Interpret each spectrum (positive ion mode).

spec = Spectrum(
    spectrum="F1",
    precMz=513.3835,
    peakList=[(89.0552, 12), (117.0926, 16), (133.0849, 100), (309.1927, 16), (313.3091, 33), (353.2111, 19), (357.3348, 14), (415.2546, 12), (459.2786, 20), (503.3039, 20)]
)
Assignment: No annotation. It comes off at 1940 s.

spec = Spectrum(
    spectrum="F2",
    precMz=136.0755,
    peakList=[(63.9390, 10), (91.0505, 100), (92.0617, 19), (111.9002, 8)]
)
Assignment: Composition C8H10NO+; not identified further. Much of the strong signal is not assigned to this ion. It comes off at 2639 s.

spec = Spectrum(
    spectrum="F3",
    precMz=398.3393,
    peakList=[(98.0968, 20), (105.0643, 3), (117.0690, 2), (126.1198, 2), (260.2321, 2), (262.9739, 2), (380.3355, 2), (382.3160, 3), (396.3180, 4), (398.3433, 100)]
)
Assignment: Ranked ion formulas (unconfirmed): C22H44N3O3+ (score 0.15, explains 47%). By mass alone: 98.0968 C6H12N+. It comes off at 2549 s.

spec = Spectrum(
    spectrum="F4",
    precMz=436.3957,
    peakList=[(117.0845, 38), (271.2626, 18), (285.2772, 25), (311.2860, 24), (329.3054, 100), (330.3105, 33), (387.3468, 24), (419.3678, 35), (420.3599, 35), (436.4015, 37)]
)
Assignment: Ion formula probably C24H54NO5+. A better scan would help confirm this. Much of the strong signal is not assigned to this ion. It comes off at 2020 s.

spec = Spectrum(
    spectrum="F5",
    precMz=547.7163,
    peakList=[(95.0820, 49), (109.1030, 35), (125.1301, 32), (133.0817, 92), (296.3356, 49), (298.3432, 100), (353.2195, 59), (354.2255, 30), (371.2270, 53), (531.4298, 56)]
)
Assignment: By mass alone: 125.1301 C9H17+. It comes off at 1891 s.

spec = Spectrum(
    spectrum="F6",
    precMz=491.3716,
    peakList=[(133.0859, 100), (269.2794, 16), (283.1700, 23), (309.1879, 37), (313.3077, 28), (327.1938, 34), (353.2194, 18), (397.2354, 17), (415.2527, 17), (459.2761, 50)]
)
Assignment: Not annotated. It comes off at 1943 s.

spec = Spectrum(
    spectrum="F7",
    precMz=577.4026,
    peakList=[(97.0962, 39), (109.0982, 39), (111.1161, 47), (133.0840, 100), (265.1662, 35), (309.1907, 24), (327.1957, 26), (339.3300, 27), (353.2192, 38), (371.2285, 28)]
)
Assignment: By mass alone: 111.1161 C8H15+. It comes off at 1877 s.

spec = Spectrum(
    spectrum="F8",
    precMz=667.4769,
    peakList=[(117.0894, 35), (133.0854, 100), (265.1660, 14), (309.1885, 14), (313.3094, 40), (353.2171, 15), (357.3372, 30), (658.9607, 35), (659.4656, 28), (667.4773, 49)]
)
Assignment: No annotation. It comes off at 1900 s.

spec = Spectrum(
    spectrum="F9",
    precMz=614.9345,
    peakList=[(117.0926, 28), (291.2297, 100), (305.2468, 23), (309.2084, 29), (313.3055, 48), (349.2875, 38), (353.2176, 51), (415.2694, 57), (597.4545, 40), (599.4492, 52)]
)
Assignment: Unknown. It comes off at 1916 s.

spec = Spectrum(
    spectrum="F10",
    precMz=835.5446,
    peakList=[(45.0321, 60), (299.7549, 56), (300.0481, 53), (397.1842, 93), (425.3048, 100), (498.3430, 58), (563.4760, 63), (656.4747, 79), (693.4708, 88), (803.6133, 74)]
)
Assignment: By mass alone: 45.0321 C2H5O+. It comes off at 1975 s.

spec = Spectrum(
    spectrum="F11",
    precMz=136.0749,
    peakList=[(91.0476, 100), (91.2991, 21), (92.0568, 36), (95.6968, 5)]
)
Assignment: Composition C8H10NO+; not identified further. A better scan would help confirm this. Much of the strong signal is not assigned to this ion. It comes off at 2460 s.

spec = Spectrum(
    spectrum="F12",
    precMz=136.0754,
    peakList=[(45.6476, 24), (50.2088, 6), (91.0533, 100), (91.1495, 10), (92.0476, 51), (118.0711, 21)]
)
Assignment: Composition C8H10NO+; not identified further. Estimated probability 1.00. It comes off at 2683 s.
Annotated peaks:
- 91.0533: C7H7+ (CH3NO lost)
- 92.0476: C6H6N+ (C2H4O lost)

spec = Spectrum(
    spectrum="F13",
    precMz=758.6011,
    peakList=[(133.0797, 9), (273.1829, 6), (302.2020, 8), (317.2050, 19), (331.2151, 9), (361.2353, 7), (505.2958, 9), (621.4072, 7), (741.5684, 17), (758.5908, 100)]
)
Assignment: Losses from the precursor: NH3 to 741.5684. It comes off at 2043 s.

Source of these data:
Organism or sample type: Bacteria (unidentified marine isolate)
MS platform: micrOTOF-Q II
Run details: medium: A1 liquid medium; material: bacterial culture extract; insecticidal activity class: C; method: C18 reverse phase, ESI positive, micrOTOF-Q II; extract: ethyl acetate
Dataset: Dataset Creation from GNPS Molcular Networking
Tags: Marine, Bacteria
MassIVE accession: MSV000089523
